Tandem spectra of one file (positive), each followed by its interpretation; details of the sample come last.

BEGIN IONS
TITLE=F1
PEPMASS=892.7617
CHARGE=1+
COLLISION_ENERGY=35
95.085 306 C7H11+
261.222 249 C18H29O+
277.217 291 C18H29O2+
559.473 242 C36H63O4+
563.504 999 C36H67O4+
573.487 157 C37H65O4+
575.468 260 C36H63O5+
599.504 230
615.499 290
841.730 169
END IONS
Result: Ion C54H102NO8+, likely [M+NH4]+ of C54H98O8; structure open. Likely class: Glycerolipids. Confidence 0.88. Observed at 10.2 min.

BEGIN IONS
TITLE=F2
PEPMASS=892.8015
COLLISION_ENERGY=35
95.086 233 C7H11+
107.086 131 C8H11+
135.117 165
261.222 220 C18H29O+
277.216 279 C18H29O2+
563.505 999 C36H67O4+
573.489 170
575.468 180
615.500 305
857.749 131
END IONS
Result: Ion C55H106NO7+, likely [M+NH4]+ of C55H102O7; structure open. Confidence 0.80. The spectrum may be mixed. Observed at 10.3 min.

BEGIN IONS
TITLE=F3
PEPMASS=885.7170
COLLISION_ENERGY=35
594.516 58
629.477 48 C37H66NaO6+
671.527 47
713.573 44
755.581 175 C45H80NaO7+ (C8H18O lost)
769.597 191 C46H82NaO7+ (C7H16O lost)
783.612 130 C47H84NaO7+ (C6H14O lost)
797.627 181 C48H86NaO7+ (C5H12O lost)
867.707 180 C53H96NaO7+ (H2O lost)
885.717 999 C53H98NaO8+ (precursor)
END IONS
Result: Best ion formula, uncertain: C53H98NaO8+. Observed at 10.3 min.

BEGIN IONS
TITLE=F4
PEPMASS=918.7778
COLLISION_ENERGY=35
95.085 253 C7H11+
121.101 216
261.222 289 C18H29O+
277.217 344 C18H29O2+
585.489 228 C38H65O4+
589.521 999 C38H69O4+
599.504 308 C39H67O4+
601.484 304 C38H65O5+
615.500 378 C39H67O5+
867.747 232
END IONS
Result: Best ion formula, uncertain: C56H104NO8+. Observed at 10.2 min.

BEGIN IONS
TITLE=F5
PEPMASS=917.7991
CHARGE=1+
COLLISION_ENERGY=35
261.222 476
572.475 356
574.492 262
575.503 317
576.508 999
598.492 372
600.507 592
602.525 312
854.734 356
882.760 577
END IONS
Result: Best ion formula, uncertain: C57H106NO7+. The selected precursor is its M+1 isotope peak. Observed at 10.2 min.

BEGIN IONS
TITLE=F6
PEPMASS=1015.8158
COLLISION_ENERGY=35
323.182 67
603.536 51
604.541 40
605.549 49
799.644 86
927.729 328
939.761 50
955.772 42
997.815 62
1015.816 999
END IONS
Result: No annotation. Observed at 10.4 min.

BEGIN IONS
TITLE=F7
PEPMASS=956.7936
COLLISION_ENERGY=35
109.101 398 C8H13+
119.086 367 C9H11+
131.086 347 C10H11+
339.290 516 C21H39O3+
575.504 516 C37H67O4+
601.520 999 C39H69O4+
603.535 858 C39H71O4+
627.536 424 C41H71O4+
639.499 476 C41H67O5+
905.759 644
END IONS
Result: Best ion formula, uncertain: C59H106NO8+. Confidence 0.73. Observed at 10.3 min.

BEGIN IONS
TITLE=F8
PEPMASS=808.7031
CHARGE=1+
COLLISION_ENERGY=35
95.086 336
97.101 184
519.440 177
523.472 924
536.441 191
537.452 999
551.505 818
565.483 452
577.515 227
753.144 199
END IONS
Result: Low-mass fragments fit 97.101 C7H13+, 95.086 C7H11+. Observed at 10.4 min.

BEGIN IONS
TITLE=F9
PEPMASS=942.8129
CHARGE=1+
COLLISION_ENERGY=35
95.086 147 C7H11+
243.211 151 C18H27+
261.222 373 C18H29O+
317.248 116 C21H33O2+
339.291 134 C21H39O3+
597.489 999 C39H65O4+
599.504 733 C39H67O4+
601.520 916 C39H69O4+
861.735 173 C57H97O5+ (C2H11NO2 lost)
879.744 967 C57H99O6+ (C2H9NO lost)
END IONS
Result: Ion C59H108NO7+, likely [M+NH4]+ of C59H104O7; structure open. Confidence 0.82. Observed at 10.2 min.

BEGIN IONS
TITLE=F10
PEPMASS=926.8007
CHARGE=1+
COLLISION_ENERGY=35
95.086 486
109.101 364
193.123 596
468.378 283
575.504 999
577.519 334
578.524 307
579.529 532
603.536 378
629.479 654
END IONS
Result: Low-mass fragments fit 109.101 C8H13+, 95.086 C7H11+. Observed at 10.3 min.

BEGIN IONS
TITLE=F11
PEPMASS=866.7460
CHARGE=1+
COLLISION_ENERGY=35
95.086 390 C7H11+
277.217 297 C18H29O2+
535.474 287 C34H63O4+
537.489 999 C34H65O4+
549.487 247 C35H65O4+
559.473 367
563.505 287 C36H67O4+
573.489 381
575.468 377
589.484 402
END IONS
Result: Best ion formula, uncertain: C52H100NO8+. Observed at 10.2 min.

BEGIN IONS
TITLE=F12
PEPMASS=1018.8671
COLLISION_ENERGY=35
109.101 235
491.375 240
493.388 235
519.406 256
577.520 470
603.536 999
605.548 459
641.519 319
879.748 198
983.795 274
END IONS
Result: Low-mass fragments fit 109.101 C8H13+. Observed at 10.2 min.

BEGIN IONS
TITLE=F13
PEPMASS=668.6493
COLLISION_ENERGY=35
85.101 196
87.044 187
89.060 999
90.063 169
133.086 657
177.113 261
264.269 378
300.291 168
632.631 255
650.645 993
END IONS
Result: Tentatively the lipid Cer 42:1;O3 (C42H83NO4, [M+H]+). The selected precursor is its M+2 isotope peak. Confidence 0.60. The spectrum may be mixed. Observed at 10.2 min.

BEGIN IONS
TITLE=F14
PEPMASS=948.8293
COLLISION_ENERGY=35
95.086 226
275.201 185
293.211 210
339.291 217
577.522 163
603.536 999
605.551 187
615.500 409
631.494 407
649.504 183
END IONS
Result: Low-mass fragments fit 95.086 C7H11+. Observed at 10.2 min.

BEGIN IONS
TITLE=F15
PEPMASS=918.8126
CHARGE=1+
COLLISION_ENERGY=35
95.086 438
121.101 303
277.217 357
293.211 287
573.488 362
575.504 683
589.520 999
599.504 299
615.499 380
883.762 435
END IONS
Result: Low-mass fragments fit 95.086 C7H11+. Observed at 10.3 min.

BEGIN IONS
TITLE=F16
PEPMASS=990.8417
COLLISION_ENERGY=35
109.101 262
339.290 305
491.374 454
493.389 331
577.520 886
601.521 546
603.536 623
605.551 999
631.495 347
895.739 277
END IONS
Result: Low-mass fragments fit 109.101 C8H13+. Observed at 10.2 min.

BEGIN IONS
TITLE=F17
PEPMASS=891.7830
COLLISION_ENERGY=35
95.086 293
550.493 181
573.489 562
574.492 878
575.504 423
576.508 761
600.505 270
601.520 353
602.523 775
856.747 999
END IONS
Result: Best ion formula, uncertain: C55H104NO7+. The selected precursor is its M+1 isotope peak. Observed at 10.3 min.

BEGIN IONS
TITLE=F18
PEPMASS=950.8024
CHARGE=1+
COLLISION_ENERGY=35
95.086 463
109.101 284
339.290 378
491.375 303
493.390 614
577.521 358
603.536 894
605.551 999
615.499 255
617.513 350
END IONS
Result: Low-mass fragments fit 109.101 C8H13+, 95.086 C7H11+. Observed at 10.4 min.

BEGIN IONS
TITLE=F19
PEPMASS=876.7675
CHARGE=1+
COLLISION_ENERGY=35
95.085 310 C7H11+
243.211 301 C18H27+
261.222 733 C18H29O+
559.473 760 C36H63O4+
561.490 300 C36H65O4+
563.505 936 C36H67O4+
573.489 462 C37H65O4+
585.489 340
599.505 612
841.730 999 C54H97O6+ (H2O + NH3 lost)
END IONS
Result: Best ion formula, uncertain: C54H102NO7+. Observed at 10.3 min.

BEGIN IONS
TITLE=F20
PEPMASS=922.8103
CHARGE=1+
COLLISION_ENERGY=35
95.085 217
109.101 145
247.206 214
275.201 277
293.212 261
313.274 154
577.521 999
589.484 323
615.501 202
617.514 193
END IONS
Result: Low-mass fragments fit 109.101 C8H13+, 95.085 C7H11+. Observed at 10.4 min.

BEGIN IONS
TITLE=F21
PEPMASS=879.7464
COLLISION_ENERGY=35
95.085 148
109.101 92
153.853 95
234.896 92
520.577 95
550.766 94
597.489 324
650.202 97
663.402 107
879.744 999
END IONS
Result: Best ion formula, uncertain: C57H99O6+. Observed at 10.3 min.

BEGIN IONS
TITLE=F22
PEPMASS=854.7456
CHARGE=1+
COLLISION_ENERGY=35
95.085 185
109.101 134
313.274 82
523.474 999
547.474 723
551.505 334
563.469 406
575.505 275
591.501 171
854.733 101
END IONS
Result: Low-mass fragments fit 109.101 C8H13+, 95.085 C7H11+. Observed at 10.3 min.

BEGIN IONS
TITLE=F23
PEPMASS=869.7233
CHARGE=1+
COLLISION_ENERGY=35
135.117 83
151.112 79 C10H15O+
179.143 192 C12H19O+
277.217 502 C18H29O2+
575.504 622 C37H67O4+
587.468 504 C37H63O5+
589.484 180 C37H65O5+
613.483 324 C37H66NaO5+
615.499 399 C39H67O5+
869.721 999 C53H98NaO7+ (precursor)
END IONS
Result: Best ion formula, uncertain: C53H98NaO7+. Observed at 10.3 min.

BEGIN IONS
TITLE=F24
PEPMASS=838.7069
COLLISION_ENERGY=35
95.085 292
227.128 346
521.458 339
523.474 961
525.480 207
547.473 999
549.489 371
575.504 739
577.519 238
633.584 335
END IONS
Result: Low-mass fragments fit 95.085 C7H11+. The spectrum may be mixed. Observed at 10.2 min.

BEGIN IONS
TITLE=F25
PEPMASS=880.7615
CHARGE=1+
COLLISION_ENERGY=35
95.085 237 C7H11+
109.101 169 C8H13+
547.474 342 C35H63O4+
549.489 999 C35H65O4+
563.468 163 C35H63O5+
573.489 669
575.505 193 C37H67O4+
577.520 442 C37H69O4+
589.484 372
591.500 102 C37H67O5+
END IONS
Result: Ion C53H102NO8+, likely [M+NH4]+ of C53H98O8; structure open. Confidence 0.92. Observed at 10.3 min.

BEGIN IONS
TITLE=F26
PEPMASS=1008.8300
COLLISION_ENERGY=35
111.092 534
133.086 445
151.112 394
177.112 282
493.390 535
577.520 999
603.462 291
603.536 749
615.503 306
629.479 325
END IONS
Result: Low-mass fragments fit 151.112 C10H15O+, 133.086 C6H13O3+, 111.092 C6H11N2+. Commonly read as 133.086 (polyethylene glycol unit), though other structures fit. Observed at 10.3 min.

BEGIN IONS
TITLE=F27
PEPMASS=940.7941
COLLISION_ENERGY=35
95.085 160 C7H11+
109.101 124 C8H13+
135.117 119
179.143 372 C12H19O+
277.217 546 C18H29O2+
577.521 208 C37H69O4+
601.521 920 C39H69O4+
613.484 999 C39H65O5+
615.500 973 C39H67O5+
905.761 246 C59H101O6+ (H2O + NH3 lost)
END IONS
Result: Best ion formula, uncertain: C59H106NO7+. Observed at 10.3 min.

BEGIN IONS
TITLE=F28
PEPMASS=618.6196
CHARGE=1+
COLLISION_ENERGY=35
89.060 81
133.086 65
264.269 132 C18H34N+
265.273 175
266.285 999 C18H36N+
277.217 56 C18H29O2+
284.295 105 C18H38NO+
354.375 279 C23H48NO+
602.626 495
603.413 51
END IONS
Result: Best ion formula, uncertain: C41H80NO2+. Confidence 0.59. Observed at 10.2 min.

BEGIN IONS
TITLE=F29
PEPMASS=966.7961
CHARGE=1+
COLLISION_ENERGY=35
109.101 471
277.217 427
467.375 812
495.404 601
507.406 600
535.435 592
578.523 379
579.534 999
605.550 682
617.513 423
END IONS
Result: Low-mass fragments fit 109.101 C8H13+. Observed at 10.3 min.

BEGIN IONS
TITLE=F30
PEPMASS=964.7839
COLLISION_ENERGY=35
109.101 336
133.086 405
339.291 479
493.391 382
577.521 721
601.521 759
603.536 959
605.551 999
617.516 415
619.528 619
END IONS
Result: Low-mass fragments fit 133.086 C6H13O3+, 109.101 C8H13+. Commonly read as 133.086 (polyethylene glycol unit), though other structures fit. The spectrum may be mixed. Observed at 10.3 min.

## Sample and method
Species: Homo sapiens
Instrument: Obitrap ID-X Tribrid
Sample metadata: time: 2-10 days (fresh, pre-placement); decomposition stage: Fresh; material: tibial bone; clinical group: deceased body donor; method: reversed-phase C18, positive ESI, lipidomics
Dataset: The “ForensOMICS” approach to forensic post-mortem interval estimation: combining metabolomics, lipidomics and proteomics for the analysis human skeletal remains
